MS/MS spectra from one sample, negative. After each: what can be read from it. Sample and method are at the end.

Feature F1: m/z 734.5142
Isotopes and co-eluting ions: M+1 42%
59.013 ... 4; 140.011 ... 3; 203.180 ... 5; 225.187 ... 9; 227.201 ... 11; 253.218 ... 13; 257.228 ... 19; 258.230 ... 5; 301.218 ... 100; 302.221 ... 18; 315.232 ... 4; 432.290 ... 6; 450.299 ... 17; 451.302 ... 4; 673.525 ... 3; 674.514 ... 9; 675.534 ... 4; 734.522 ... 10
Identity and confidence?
Ion formula probably C42H73NO7P-. Elutes at 776 s. Collision energy 24.
Peak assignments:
  203.180 = C15H23-
  225.187 = C14H25O2-
  227.201 = C14H27O2-
  253.218 = C16H29O2-
  257.228 = C19H29-
  301.218 = C20H29O2-
  432.290 = C22H43NO5P-
  450.299 = C22H45NO6P-
  734.522 = C42H73NO7P- precursor

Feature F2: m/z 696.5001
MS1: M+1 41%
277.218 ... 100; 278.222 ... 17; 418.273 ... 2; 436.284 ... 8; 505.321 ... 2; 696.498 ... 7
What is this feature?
Ion C39H71NO7P-, likely [M-H]- of C39H72NO7P; structure open. (p = 0.97). Elutes at 776 s. Collision energy 24.
Peak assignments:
  277.218 = C18H29O2-
  436.284 = C21H43NO6P-
  696.498 = C39H71NO7P- precursor

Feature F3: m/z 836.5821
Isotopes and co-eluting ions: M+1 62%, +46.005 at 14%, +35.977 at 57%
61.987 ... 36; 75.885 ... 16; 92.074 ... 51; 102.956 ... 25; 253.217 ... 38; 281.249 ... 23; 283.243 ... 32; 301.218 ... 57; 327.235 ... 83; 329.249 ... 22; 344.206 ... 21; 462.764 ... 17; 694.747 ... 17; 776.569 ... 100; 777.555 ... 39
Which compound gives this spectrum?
Ion formula probably C47H83NO9P-. A better scan would help confirm this. Elutes at 779 s. Collision energy 24.

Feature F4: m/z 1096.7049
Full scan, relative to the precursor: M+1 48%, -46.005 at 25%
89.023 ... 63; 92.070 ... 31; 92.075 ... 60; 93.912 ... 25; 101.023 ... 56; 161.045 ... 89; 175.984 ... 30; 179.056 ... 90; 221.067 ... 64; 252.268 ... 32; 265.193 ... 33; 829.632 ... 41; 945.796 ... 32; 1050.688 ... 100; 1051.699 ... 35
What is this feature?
Ion formula probably C55H102NO20-. Elutes at 763 s. Collision energy 24.

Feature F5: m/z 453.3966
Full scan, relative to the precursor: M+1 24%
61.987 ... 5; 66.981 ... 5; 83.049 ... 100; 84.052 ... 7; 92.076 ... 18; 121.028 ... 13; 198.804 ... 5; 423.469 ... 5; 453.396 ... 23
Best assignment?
Candidate ion formulas, none certain: C22H54N4O3P- (61% of fragment height). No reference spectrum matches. Elutes at 763 s. Collision energy 24.

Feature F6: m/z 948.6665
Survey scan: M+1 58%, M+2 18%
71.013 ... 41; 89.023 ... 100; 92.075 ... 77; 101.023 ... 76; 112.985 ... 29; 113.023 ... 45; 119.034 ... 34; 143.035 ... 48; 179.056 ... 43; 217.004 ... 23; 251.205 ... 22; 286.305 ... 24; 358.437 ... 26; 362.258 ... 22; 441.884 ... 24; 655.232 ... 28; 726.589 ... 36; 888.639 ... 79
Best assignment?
Ion formula probably C50H94NO15-. Elutes at 779 s. Collision energy 24.

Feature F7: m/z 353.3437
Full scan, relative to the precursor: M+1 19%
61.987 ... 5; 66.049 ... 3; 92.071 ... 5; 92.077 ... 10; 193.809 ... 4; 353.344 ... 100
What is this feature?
Ion formula probably C23H45O2-. Elutes at 775 s. Collision energy 24.

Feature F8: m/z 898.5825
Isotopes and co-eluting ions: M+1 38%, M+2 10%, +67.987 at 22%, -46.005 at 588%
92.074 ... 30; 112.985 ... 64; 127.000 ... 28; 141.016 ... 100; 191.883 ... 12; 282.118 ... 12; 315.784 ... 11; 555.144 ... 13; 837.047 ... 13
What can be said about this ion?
Ion formula probably C48H85NO12P-. Another ion of the same compound would help confirm this. Much of the strong signal is not assigned to this ion. Elutes at 774 s. Collision energy 24.

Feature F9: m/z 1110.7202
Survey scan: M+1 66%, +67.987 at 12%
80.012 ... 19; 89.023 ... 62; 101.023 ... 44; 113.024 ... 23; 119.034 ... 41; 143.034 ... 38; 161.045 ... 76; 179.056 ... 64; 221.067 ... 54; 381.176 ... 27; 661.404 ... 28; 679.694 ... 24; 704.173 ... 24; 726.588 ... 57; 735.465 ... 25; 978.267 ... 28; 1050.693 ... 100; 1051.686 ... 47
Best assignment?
The ion is C56H104NO20-. Elutes at 763 s. Collision energy 24.

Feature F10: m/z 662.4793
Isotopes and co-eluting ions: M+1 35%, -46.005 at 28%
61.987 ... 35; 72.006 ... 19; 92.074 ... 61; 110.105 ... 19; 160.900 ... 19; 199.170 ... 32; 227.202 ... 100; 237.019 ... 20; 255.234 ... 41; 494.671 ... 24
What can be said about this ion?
The ion is C35H69NO8P-. Elutes at 771 s. Collision energy 24.

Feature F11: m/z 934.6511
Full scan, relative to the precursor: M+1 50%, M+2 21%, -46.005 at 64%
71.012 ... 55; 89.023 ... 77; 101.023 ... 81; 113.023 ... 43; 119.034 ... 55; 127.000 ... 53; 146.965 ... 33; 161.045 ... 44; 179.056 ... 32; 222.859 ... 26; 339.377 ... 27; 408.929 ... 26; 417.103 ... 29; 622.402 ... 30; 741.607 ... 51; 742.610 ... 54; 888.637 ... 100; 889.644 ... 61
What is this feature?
Ion formula probably C49H92NO15-. Elutes at 778 s. Collision energy 24.

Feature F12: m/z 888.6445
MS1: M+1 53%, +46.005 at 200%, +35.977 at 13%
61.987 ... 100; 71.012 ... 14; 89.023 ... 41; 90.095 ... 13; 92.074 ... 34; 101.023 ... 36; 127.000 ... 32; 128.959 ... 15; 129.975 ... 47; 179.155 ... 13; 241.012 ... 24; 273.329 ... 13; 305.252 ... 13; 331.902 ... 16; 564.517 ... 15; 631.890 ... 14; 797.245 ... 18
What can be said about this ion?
Ion formula probably C48H90NO13-. Another ion of the same compound would help confirm this. Elutes at 779 s. Collision energy 24.

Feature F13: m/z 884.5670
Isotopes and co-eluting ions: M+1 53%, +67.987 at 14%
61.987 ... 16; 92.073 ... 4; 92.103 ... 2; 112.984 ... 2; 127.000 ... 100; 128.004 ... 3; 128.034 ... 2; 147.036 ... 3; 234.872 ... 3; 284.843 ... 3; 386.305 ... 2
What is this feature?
Ion formula probably C45H84NNaO12P-. Another ion of the same compound would help confirm this. Elutes at 779 s. Collision energy 24.

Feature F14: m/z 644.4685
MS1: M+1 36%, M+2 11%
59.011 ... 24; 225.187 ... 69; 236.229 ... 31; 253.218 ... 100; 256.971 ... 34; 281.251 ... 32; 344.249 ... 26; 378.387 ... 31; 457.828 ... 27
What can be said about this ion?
Probably PE O-30:2, C35H68NO7P, as [M-H]-. (p = 0.72). Elutes at 759 s. Collision energy 24.
Peak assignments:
  225.187 = C14H25O2-
  253.218 = C16H29O2-

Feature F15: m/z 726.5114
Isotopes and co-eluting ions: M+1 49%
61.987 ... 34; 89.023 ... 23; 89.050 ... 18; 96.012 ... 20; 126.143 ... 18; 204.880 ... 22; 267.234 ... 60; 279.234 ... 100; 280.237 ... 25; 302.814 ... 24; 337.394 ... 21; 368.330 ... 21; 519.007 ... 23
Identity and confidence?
The ion is C40H73NO8P-. Elutes at 757 s. Collision energy 24.

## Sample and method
Organism or sample type: Homo sapiens
MS platform: Thermo Q Exactive Orbitrap
Genotype: IFITM3 overexpression
Material: cultured cells
Strain: THP1
Run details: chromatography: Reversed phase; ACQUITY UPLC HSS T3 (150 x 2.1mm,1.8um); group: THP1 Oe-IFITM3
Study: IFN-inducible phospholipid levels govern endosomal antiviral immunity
